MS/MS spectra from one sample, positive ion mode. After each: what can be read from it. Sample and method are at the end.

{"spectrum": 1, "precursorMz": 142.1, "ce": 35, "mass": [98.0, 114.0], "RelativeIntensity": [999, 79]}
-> Tentative composition C6H12N3O+. Retention 929 s.

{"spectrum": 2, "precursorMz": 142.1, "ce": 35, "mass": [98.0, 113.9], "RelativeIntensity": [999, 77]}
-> Ion formula C6H12N3O+; adduct and structure open. A better scan would help confirm this. Retention 930 s.

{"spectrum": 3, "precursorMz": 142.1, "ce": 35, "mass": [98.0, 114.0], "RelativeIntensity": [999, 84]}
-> Ion formula C6H12N3O+; adduct and structure open. A better scan would help confirm this. Retention 933 s.

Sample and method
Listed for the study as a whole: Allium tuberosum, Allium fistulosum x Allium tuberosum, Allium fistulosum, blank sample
Acquired on: LTQ-FT (Thermo Fisher Scientific)
Sample: organism: Allium fistulosum; tissue: leaf; cultivar: Nissatonegi
Dataset: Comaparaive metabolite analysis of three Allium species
